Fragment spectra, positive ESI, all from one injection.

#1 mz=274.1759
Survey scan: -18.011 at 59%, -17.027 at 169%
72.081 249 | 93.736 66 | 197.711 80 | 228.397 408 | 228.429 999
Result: Ion formula probably C12H24N3O4+. This scan alone may not settle the call. Much of the strong signal is not assigned to this ion. tR 6.1 min. CE 50.

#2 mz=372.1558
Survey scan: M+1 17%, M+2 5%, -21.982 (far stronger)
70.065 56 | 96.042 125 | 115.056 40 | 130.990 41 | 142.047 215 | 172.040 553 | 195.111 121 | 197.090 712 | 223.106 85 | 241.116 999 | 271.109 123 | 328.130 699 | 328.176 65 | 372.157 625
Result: [M+Na]+ of C14H27N3O5S; a weak lead is Thr-Val-Met, CSCCC(NC(=O)C(NC(=O)C(N)C(C)O)C(C)C)C(=O)O or something close to it. Confidence 0.59. tR 6.1 min. CE 50.
Possible structures for C14H27N3O5S [M+Na]+ (probability): 0.59 Thr-Val-Met, CSCCC(NC(=O)C(NC(=O)C(N)C(C)O)C(C)C)C(=O)O; 0.41 something else
Peak assignments: 70.065 C4H8N+; 96.042 C3H7NNaO+; 142.047 C4H9NNaO3+; 172.040 C5H11NNaO2S+; 195.111 C8H16N2NaO2+; 197.090 C7H14N2NaO3+; 223.106 C9H16N2NaO3+; 241.116 C9H18N2NaO4+; 271.109 C10H20N2NaO3S+; 328.130 C12H23N3NaO4S+ (C2H4O lost); 372.157 precursor

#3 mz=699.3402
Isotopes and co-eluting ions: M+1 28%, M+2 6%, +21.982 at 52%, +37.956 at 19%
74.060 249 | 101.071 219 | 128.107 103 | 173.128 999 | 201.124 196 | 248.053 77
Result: Ion formula probably C28H55N6O10S2+. Confidence 0.80. tR 6.1 min. CE 50.
Possible structures for C14H27N3O5S [2M+H]+ (probability): 0.30 Thr-Val-Met, CSCCC(NC(=O)C(NC(=O)C(N)C(C)O)C(C)C)C(=O)O; 0.70 something else
Peak assignments: 74.060 C3H8NO+; 101.071 C4H9N2O+; 128.107 C7H14NO+; 173.128 C8H17N2O2+; 201.124 C9H17N2O3+

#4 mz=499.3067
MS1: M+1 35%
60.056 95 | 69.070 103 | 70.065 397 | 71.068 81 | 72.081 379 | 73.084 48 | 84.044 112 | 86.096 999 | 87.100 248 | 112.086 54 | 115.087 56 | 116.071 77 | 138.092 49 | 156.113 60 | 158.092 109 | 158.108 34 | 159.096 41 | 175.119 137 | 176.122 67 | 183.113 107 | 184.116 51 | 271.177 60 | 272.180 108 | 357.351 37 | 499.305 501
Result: Ion C22H40N7O6+, likely [M+H]+ of C22H39N7O6; structure open. What was isolated is the M+1 isotope of that ion. Confidence 0.88. tR 6.1 min. CE 50.

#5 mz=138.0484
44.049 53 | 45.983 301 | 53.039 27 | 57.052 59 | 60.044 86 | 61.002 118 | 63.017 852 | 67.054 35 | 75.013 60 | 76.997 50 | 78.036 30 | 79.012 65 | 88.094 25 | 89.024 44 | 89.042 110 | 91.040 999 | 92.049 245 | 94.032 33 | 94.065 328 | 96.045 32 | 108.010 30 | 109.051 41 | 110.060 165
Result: Mass differences fit C2H5NO2 to 63.017. tR 6.1 min. CE 50.

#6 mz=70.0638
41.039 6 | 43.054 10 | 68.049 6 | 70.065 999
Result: Ion formula probably C4H8N+. Confidence 0.88. tR 6.1 min. CE 50.
Peak assignments: 41.039 C3H5+ (CH3N lost); 43.054 C3H7+ (HCN lost); 70.065 precursor

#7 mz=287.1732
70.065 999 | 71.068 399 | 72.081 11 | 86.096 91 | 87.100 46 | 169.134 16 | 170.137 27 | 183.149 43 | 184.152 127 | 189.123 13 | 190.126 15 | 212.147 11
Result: Fragments with one fitting formula: 86.096 C5H12N+, 70.065 C4H8N+. The spectrum may be mixed. tR 6.1 min. CE 50.

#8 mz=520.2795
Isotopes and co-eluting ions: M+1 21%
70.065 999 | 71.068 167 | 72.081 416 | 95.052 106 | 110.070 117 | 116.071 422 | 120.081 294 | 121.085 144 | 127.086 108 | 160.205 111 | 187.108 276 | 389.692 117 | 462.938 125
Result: Tentative formulas, best first: C30H38N3O5+ (score 0.11, explains 52%). Fragments with one fitting formula: 120.081 C8H10N+, 116.071 C5H10NO2+, 72.081 C4H10N+, 70.065 C4H8N+. tR 6.1 min. CE 50.

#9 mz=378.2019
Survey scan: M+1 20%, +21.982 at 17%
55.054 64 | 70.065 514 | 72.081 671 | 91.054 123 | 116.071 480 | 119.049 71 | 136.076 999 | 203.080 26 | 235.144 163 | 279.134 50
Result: [M+H]+ of C19H27N3O5; a weak lead is Val-Tyr-Pro, CC(C)C(N)C(=O)NC(Cc1ccc(O)cc1)C(=O)N1CCCC1C(=O)O or something close to it. Confidence 0.52. tR 6.1 min. CE 50.
Possible structures for C19H27N3O5 [M+H]+ (probability): 0.52 Val-Tyr-Pro, CC(C)C(N)C(=O)NC(Cc1ccc(O)cc1)C(=O)N1CCCC1C(=O)O; 0.05 Tyr-Val-Pro, CC(C)C(NC(=O)C(N)Cc1ccc(O)cc1)C(=O)N1CCCC1C(=O)O; 0.43 something else
Peak assignments: 55.054 C4H7+; 70.065 C4H8N+; 72.081 C4H10N+; 91.054 C7H7+; 116.071 C5H10NO2+; 119.049 C8H7O+; 136.076 C8H10NO+; 235.144 C13H19N2O2+; 279.134 C14H19N2O4+ (C5H9NO lost)

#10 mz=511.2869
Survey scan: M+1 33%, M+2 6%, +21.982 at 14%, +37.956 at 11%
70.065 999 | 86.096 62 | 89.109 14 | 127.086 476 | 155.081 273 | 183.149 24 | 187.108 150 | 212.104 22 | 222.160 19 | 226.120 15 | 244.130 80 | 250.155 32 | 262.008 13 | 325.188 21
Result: Ion formula probably C23H39N6O7+. Confidence 0.58. tR 6.1 min. CE 50.
Possible structures for C23H38N6O7 [M+H]+ (probability): 0.10 CC(C)CC(NC(=O)C1CCCN1C(=O)CN)C(=O)NCC(=O)N1CCCC1C(=O)NC(C)C(=O)O (in silico); 0.90 something else
Peak assignments: 70.065 C4H8N+; 86.096 C5H12N+; 127.086 C6H11N2O+; 155.081 C7H11N2O2+; 187.108 C8H15N2O3+; 244.130 C10H18N3O4+

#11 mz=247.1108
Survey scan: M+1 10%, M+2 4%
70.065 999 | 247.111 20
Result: [M+H]+ of C10H18N2O3S; a weak lead is Methionylproline, CSCCC(N)C(=O)N1CCCC1C(=O)O or something close to it. Likely class: Carboxylic acids and derivatives. This scan alone may not settle the call. Confidence 0.68. tR 6.1 min. CE 50.
Possible structures for C10H18N2O3S [M+H]+ (probability): 0.68 Methionylproline, CSCCC(N)C(=O)N1CCCC1C(=O)O; 0.04 Prolyl-Methionine, CSCCC(NC(=O)C1CCCN1)C(=O)O; 0.28 something else
Peak assignments: 70.065 C4H8N+; 247.111 precursor

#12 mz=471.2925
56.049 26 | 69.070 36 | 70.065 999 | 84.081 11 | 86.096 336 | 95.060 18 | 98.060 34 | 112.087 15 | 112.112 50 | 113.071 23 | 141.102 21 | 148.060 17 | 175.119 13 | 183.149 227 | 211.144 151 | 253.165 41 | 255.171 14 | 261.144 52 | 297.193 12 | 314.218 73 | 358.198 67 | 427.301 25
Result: Ion formula probably C21H39N6O6+. Confidence 0.53. The spectrum may be mixed. tR 6.0 min. CE 50.
Peak assignments: 70.065 C4H8N+; 86.096 C5H12N+; 112.112 C7H14N+; 183.149 C10H19N2O+; 211.144 C11H19N2O2+; 261.144 C11H21N2O5+; 314.218 C14H28N5O3+; 358.198 C16H28N3O6+

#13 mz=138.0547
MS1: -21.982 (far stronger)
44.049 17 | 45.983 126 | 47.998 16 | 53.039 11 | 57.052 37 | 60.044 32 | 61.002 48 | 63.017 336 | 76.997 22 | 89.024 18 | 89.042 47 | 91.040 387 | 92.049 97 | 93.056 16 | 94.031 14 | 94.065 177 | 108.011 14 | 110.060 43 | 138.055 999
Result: The ion is C7H8NO2+. tR 6.1 min. CE 50.

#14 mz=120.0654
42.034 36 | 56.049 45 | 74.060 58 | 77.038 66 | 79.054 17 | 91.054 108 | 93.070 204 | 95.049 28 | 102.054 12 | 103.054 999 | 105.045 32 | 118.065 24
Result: The ion is C4H10NO3+. The spectrum may be mixed. tR 6.1 min. CE 50.

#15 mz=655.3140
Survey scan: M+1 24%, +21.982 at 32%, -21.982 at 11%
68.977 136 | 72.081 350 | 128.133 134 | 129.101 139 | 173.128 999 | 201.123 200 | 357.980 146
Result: Tentative formulas, best first: C25H47N6O14+ (score 0.36, explains 79%). Fragments with one fitting formula: 173.128 C8H17N2O2+, 72.081 C4H10N+. tR 6.1 min. CE 50.

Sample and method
Acquired on: Thermo Orbitrap Exploris 240
Run type: pooled QC
Sample: material: Bacterial cells
Data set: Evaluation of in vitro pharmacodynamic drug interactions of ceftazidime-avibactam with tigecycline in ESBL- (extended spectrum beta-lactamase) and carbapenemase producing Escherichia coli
